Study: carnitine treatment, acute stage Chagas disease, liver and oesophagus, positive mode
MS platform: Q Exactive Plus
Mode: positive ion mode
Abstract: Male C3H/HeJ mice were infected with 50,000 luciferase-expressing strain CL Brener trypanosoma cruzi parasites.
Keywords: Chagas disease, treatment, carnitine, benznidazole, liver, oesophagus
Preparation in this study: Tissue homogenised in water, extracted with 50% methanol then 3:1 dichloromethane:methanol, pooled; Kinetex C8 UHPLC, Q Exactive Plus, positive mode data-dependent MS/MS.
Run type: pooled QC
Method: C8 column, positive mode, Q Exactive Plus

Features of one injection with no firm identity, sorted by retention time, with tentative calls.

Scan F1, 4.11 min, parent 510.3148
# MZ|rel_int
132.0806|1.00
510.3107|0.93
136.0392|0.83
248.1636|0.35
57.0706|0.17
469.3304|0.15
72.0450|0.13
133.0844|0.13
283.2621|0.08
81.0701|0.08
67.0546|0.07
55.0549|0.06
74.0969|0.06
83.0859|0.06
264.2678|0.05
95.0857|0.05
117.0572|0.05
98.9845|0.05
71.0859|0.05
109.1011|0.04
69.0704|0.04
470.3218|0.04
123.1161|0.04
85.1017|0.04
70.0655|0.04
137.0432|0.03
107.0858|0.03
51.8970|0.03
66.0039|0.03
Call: Small ions: 132.0806 C9H10N+, 95.0857 C7H11+, 83.0859 C6H11+, 81.0701 C6H9+, 74.0969 C4H12N+, 72.0450 C3H6NO+, 67.0546 C5H7+, 57.0706 C4H9+, 55.0549 C4H7+. No formula scored well. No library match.

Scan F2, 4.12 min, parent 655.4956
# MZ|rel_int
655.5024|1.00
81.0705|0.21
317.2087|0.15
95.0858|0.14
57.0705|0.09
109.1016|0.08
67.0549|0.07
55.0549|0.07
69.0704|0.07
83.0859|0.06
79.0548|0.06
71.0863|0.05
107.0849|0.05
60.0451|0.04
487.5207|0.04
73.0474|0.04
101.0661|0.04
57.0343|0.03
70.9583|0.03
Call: Small ions: 109.1016 C8H13+, 107.0849 C8H11+, 95.0858 C7H11+, 83.0859 C6H11+, 81.0705 C6H9+, 79.0548 C6H7+, 71.0863 C5H11+, 69.0704 C5H9+, 67.0549 C5H7+, 60.0451 C2H6NO+, 57.0705 C4H9+, 57.0343 C3H5O+, 55.0549 C4H7+. No formula scored well. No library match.

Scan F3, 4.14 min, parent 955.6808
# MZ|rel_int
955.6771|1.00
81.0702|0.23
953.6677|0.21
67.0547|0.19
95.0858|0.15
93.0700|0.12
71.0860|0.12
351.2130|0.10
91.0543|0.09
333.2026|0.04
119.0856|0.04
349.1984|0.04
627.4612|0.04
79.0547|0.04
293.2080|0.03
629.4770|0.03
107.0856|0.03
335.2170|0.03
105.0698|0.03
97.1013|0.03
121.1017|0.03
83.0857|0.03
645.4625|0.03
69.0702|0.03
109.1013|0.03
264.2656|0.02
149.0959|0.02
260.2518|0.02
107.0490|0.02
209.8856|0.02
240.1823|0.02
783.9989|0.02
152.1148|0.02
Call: Small ions: 121.1017 C9H13+, 119.0856 C9H11+, 109.1013 C8H13+, 107.0856 C8H11+, 105.0698 C8H9+, 97.1013 C7H13+, 95.0858 C7H11+, 93.0700 C7H9+, 91.0543 C7H7+, 83.0857 C6H11+, 81.0702 C6H9+, 79.0547 C6H7+, 71.0860 C5H11+, 69.0702 C5H9+, 67.0547 C5H7+. No formula scored well. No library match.

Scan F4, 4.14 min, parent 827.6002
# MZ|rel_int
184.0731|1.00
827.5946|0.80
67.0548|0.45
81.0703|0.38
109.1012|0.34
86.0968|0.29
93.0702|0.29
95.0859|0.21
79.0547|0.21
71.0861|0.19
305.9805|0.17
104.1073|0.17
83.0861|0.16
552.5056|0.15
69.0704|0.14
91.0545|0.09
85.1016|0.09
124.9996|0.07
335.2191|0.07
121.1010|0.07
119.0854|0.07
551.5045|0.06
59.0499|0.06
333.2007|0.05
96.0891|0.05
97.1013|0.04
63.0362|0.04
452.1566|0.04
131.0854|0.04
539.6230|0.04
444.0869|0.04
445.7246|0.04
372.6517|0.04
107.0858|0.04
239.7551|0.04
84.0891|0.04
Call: Small ions: 121.1010 C9H13+, 119.0854 C9H11+, 109.1012 C8H13+, 104.1073 C5H14NO+, 95.0859 C7H11+, 93.0702 C7H9+, 91.0545 C7H7+, 86.0968 C5H12N+, 85.1016 C6H13+, 83.0861 C6H11+, 81.0703 C6H9+, 79.0547 C6H7+, 71.0861 C5H11+, 69.0704 C5H9+, 67.0548 C5H7+. No formula scored well. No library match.

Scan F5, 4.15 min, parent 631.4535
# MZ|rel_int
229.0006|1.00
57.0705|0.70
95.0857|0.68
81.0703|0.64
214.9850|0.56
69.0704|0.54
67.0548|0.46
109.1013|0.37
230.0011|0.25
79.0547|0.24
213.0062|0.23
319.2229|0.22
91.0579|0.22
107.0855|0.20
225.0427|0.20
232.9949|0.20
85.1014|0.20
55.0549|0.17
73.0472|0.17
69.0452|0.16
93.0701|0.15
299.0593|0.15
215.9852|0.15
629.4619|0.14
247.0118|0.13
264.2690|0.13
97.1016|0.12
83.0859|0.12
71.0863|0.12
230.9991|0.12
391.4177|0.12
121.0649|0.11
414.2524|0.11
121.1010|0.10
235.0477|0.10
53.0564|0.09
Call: Small ions: 121.1010 C9H13+, 121.0649 C8H9O+, 109.1013 C8H13+, 107.0855 C8H11+, 97.1016 C7H13+, 95.0857 C7H11+, 93.0701 C7H9+, 85.1014 C6H13+, 83.0859 C6H11+, 81.0703 C6H9+, 79.0547 C6H7+, 71.0863 C5H11+, 69.0704 C5H9+, 69.0452 C3H5N2+, 67.0548 C5H7+, 57.0705 C4H9+, 55.0549 C4H7+. No formula scored well. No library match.

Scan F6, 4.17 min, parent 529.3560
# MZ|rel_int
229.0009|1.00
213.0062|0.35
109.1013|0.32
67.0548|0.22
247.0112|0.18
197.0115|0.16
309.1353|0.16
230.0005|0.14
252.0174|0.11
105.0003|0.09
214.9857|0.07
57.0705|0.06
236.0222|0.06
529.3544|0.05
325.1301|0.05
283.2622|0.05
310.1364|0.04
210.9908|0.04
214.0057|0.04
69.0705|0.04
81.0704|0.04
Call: Small ions: 109.1013 C8H13+, 67.0548 C5H7+, 57.0705 C4H9+. No formula scored well. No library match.

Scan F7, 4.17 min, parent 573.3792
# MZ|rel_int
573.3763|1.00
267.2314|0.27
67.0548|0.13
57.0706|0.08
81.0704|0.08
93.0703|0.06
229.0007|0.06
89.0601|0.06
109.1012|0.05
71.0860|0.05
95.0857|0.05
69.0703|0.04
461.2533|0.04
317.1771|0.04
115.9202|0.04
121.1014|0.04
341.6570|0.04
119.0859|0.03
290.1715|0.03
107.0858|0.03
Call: Ion formula probably C34H53O7+.
Assigned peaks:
573.3763 = C34H53O7+ (precursor)
461.2533 = C26H37O7+
267.2314 = C17H31O2+
121.1014 = C9H13+
119.0859 = C9H11+
109.1012 = C8H13+
107.0858 = C8H11+
95.0857 = C7H11+
93.0703 = C7H9+
81.0704 = C6H9+
71.0860 = C5H11+
69.0703 = C5H9+
67.0548 = C5H7+
57.0706 = C4H9+

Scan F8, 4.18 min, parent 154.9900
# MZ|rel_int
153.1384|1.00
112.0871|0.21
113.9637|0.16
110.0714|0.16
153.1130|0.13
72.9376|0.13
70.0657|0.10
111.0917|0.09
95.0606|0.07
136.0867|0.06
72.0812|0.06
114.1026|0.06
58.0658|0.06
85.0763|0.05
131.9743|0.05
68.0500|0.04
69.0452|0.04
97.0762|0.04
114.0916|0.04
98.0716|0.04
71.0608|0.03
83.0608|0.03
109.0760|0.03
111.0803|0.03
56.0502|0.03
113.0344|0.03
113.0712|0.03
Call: No formula scored well. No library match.

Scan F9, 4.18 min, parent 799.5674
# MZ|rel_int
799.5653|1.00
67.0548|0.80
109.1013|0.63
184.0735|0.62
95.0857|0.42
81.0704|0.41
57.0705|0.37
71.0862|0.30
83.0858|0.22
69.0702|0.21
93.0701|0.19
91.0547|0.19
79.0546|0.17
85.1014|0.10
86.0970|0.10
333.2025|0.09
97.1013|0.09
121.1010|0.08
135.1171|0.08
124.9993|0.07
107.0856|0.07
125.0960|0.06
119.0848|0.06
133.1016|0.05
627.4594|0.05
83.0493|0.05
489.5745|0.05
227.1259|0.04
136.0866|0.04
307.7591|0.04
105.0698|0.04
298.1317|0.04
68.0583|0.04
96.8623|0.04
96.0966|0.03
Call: Small ions: 136.0866 C7H10N3+, 135.1171 C10H15+, 133.1016 C10H13+, 125.0960 C8H13O+, 121.1010 C9H13+, 119.0848 C9H11+, 109.1013 C8H13+, 107.0856 C8H11+, 105.0698 C8H9+, 97.1013 C7H13+, 95.0857 C7H11+, 93.0701 C7H9+, 91.0547 C7H7+, 86.0970 C5H12N+, 85.1014 C6H13+, 83.0858 C6H11+, 83.0493 C5H7O+, 81.0704 C6H9+, 79.0546 C6H7+, 71.0862 C5H11+, 69.0702 C5H9+, 67.0548 C5H7+, 57.0705 C4H9+. No formula scored well. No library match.

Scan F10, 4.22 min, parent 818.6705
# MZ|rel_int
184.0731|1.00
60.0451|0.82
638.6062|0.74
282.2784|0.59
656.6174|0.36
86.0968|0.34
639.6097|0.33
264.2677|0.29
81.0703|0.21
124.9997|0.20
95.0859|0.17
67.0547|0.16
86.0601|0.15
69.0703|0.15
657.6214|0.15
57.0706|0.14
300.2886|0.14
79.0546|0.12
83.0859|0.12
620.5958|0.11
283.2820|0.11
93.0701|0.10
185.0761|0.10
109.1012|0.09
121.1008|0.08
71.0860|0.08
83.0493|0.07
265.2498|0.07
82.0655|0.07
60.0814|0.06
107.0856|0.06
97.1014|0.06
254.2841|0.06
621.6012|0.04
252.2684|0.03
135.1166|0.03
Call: Precursor loses C6H10O5 to 656.6174, C6H12O6 to 638.6062. Small ions: 121.1008 C9H13+, 109.1012 C8H13+, 107.0856 C8H11+, 97.1014 C7H13+, 95.0859 C7H11+, 93.0701 C7H9+, 86.0968 C5H12N+, 86.0601 C4H8NO+, 83.0859 C6H11+, 83.0493 C5H7O+, 82.0655 C5H8N+, 81.0703 C6H9+, 79.0546 C6H7+, 71.0860 C5H11+, 69.0703 C5H9+, 67.0547 C5H7+, 60.0814 C3H10N+, 60.0451 C2H6NO+, 57.0706 C4H9+. No formula scored well. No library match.

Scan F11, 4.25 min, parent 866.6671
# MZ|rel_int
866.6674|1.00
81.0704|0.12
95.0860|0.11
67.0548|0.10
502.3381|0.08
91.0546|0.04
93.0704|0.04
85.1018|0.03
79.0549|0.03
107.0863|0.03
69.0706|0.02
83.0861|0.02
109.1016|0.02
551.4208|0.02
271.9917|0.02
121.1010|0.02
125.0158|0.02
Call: Probably HexCer 42:1;O4, C48H93NO10, as [M+Na]+. Another ion of the same compound would help confirm this.
Assigned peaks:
866.6674 = C48H93NNaO10+ (precursor)
502.3381 = C26H48NO8+
121.1010 = C9H13+
109.1016 = C8H13+
107.0863 = C8H11+
95.0860 = C7H11+
93.0704 = C7H9+
91.0546 = C7H7+
85.1018 = C6H13+
83.0861 = C6H11+
81.0704 = C6H9+
79.0549 = C6H7+
69.0706 = C5H9+
67.0548 = C5H7+

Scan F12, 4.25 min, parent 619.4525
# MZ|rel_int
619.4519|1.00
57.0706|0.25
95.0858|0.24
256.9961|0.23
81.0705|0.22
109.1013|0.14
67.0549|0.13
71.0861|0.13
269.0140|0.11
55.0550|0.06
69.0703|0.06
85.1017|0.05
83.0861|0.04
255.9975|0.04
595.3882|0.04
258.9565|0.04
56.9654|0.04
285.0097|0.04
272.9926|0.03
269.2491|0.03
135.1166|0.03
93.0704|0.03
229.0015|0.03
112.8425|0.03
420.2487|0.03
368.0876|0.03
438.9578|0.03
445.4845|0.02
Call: Small ions: 135.1166 C10H15+, 109.1013 C8H13+, 95.0858 C7H11+, 93.0704 C7H9+, 85.1017 C6H13+, 83.0861 C6H11+, 81.0705 C6H9+, 71.0861 C5H11+, 69.0703 C5H9+, 67.0549 C5H7+, 57.0706 C4H9+, 55.0550 C4H7+. No formula scored well. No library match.

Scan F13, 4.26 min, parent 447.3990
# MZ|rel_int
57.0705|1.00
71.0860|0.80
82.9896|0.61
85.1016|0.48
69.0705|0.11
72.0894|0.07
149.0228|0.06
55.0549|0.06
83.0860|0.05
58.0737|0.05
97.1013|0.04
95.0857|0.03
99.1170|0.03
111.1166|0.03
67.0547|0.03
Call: C26H56O3P+; most likely C26H55O3P as [M+H]+. No structure assigned.
Ranked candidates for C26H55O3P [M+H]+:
30% ditridecyl hydrogen phosphite, CCCCCCCCCCCCCOP(O)OCCCCCCCCCCCCC
7% bis(11-methyldodecyl) hydrogen phosphite, CC(C)CCCCCCCCCCOP(O)OCCCCCCCCCCC(C)C
4% octyl bis(3,5,5-trimethylhexyl) phosphite, CCCCCCCCOP(OCCC(C)CC(C)(C)C)OCCC(C)CC(C)(C)C
4% decyl dioctyl phosphite, CCCCCCCCCCOP(OCCCCCCCC)OCCCCCCCC
3% CC(C)CCCCCCCOP(OCCCCCC(C)C)OCCCCCC(C)C (in silico)
52% not listed
Assigned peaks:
85.1016 = C6H13+
83.0860 = C6H11+
82.9896 = H4O3P+
71.0860 = C5H11+
69.0705 = C5H9+
57.0705 = C4H9+
55.0549 = C4H7+

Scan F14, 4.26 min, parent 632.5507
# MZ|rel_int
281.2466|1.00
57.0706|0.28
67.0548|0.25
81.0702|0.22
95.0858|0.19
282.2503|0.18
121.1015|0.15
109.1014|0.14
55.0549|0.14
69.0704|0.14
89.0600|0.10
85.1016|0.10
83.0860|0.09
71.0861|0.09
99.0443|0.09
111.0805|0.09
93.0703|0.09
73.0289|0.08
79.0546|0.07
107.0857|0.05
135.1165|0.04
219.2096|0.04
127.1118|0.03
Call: Small ions: 121.1015 C9H13+, 111.0805 C7H11O+, 109.1014 C8H13+, 99.0443 C5H7O2+, 95.0858 C7H11+, 93.0703 C7H9+, 89.0600 C4H9O2+, 85.1016 C6H13+, 83.0860 C6H11+, 81.0702 C6H9+, 79.0546 C6H7+, 73.0289 C3H5O2+, 71.0861 C5H11+, 69.0704 C5H9+, 67.0548 C5H7+, 57.0706 C4H9+, 55.0549 C4H7+. No formula scored well. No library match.

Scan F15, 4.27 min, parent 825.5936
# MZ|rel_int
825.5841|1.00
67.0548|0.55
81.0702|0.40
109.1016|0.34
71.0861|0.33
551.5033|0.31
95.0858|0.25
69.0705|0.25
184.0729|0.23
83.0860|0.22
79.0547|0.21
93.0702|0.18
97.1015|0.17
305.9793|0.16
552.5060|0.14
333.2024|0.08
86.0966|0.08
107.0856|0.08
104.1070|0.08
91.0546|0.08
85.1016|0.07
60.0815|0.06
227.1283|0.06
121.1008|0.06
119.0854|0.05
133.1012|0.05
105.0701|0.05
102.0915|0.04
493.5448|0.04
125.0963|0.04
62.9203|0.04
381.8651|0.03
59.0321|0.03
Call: Small ions: 133.1012 C10H13+, 125.0963 C8H13O+, 121.1008 C9H13+, 119.0854 C9H11+, 109.1016 C8H13+, 107.0856 C8H11+, 105.0701 C8H9+, 104.1070 C5H14NO+, 102.0915 C5H12NO+, 97.1015 C7H13+, 95.0858 C7H11+, 93.0702 C7H9+, 91.0546 C7H7+, 86.0966 C5H12N+, 85.1016 C6H13+, 83.0860 C6H11+, 81.0702 C6H9+, 79.0547 C6H7+, 71.0861 C5H11+, 69.0705 C5H9+, 67.0548 C5H7+, 60.0815 C3H10N+. No formula scored well. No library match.

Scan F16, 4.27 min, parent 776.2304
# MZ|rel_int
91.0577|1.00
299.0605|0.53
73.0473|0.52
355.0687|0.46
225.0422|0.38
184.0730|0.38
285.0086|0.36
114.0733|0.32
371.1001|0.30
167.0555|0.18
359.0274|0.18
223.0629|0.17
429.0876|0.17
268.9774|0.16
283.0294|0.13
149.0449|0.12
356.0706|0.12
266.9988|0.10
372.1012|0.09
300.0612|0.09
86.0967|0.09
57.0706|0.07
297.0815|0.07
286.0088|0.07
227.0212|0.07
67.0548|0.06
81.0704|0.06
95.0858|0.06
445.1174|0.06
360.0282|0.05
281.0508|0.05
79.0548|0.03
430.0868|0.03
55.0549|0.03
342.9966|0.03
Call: Reads as siloxane background ion.
